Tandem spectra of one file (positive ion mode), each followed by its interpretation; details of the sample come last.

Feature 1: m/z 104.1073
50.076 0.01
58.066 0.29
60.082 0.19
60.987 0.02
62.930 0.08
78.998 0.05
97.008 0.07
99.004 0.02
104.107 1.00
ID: Tentatively Choline, C[N+](C)(C)CCO (C5H14NO, [M]+). Likely class: Organonitrogen compounds. It comes off at 125 s.
Candidates for C5H14NO [M]+, with the chance of each: Choline, C[N+](C)(C)CCO: 0.67; something else: 0.33
Peak assignments: 58.066 C3H8N+ loss of C2H6O; 60.082 C3H10N+ loss of C2H4O; 104.107 precursor

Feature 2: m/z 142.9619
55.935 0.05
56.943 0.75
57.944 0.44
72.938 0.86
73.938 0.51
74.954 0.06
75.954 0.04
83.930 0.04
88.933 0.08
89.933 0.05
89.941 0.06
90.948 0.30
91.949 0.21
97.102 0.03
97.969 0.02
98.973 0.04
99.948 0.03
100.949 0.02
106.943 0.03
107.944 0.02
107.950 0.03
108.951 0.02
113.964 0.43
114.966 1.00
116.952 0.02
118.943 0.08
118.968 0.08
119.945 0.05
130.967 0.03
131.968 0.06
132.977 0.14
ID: Likely inorganic or metal-containing ion. It comes off at 127 s.

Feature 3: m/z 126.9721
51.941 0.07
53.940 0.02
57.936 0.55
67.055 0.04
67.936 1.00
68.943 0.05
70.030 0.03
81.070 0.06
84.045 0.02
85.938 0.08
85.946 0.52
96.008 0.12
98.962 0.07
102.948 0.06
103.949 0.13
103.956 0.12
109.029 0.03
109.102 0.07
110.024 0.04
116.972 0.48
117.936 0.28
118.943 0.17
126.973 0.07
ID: Likely inorganic or metal-containing ion. It comes off at 129 s.

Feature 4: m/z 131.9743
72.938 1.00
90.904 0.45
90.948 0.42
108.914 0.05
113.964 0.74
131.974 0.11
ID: Reads as iron adduct ion (FeC2H6NO2+). It comes off at 129 s.

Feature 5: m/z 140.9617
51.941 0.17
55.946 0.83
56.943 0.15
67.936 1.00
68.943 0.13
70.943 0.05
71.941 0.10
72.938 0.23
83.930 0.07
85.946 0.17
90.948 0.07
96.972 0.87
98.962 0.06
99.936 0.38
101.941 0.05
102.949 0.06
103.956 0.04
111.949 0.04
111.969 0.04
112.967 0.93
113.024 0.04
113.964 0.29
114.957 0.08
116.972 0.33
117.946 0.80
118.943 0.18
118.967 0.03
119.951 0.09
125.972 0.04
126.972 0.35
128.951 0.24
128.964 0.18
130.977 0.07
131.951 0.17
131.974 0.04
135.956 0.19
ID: Likely inorganic or metal-containing ion. It comes off at 131 s.

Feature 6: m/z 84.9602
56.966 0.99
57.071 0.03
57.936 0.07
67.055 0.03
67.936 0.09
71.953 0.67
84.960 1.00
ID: Likely inorganic or metal-containing ion. A better scan would help confirm this. It comes off at 131 s.

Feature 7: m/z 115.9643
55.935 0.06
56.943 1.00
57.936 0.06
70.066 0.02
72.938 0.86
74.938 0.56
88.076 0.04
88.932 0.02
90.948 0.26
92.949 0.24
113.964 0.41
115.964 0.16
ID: Likely inorganic or metal-containing ion. It comes off at 131 s.

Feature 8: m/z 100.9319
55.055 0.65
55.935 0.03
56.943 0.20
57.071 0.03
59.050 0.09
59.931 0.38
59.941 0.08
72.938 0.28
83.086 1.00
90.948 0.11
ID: Neutral losses: CO to 72.938, CO2 to 56.943. No formula scored well. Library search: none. It comes off at 131 s.

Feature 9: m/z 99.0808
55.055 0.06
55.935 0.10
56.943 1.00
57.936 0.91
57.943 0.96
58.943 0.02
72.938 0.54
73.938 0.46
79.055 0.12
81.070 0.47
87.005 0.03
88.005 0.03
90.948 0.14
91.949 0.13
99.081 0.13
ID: Ion formula probably C6H11O+. Some main peaks are unassigned, so the spectrum may be mixed. It comes off at 134 s.

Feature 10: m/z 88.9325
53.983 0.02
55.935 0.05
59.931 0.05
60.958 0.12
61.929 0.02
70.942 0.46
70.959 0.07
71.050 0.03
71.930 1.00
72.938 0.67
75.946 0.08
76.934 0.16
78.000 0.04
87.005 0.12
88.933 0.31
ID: Likely inorganic or metal-containing ion. It comes off at 135 s.

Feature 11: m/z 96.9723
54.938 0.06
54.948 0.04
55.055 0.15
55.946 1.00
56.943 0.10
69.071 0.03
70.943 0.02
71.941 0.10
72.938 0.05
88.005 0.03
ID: Likely inorganic or metal-containing ion. It comes off at 135 s.

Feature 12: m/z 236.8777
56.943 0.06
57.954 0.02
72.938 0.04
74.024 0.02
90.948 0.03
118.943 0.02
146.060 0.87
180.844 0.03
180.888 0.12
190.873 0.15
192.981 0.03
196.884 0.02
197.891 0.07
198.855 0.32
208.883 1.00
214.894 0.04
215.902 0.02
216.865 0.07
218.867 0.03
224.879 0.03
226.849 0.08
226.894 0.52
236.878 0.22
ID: Likely inorganic or metal-containing ion. It comes off at 136 s.

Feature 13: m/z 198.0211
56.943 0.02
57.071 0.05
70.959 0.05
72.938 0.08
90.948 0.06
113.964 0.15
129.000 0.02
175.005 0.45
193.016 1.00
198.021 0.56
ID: Likely inorganic or metal-containing ion. It comes off at 136 s.

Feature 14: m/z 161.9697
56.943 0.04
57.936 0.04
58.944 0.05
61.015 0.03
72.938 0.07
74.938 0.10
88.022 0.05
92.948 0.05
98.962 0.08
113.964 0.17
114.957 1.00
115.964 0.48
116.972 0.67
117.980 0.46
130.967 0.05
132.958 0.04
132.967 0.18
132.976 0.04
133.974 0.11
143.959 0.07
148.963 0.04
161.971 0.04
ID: Likely inorganic or metal-containing ion. A better scan would help confirm this. It comes off at 137 s.

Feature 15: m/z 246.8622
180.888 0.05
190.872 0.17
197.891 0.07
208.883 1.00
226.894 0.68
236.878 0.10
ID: Likely inorganic or metal-containing ion. It comes off at 137 s.

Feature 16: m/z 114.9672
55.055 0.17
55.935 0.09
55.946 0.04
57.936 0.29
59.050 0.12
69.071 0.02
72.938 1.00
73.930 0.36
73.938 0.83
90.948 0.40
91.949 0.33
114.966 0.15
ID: Likely inorganic or metal-containing ion. It comes off at 147 s.

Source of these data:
Species: Caenorhabditis elegans
Instrument: Q Exactive HF
Study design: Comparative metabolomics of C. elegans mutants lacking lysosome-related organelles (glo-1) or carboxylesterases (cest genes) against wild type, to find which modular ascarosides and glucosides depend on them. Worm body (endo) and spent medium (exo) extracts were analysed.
Genotype: glo-1 null mutant
Method: MS2 acquisition: top5
Material: worm body (endo-metabolome)
Data set: Modular metabolite assembly in C. elegans depends on carboxylesterases and formation of lysosome-related organelles
Accession: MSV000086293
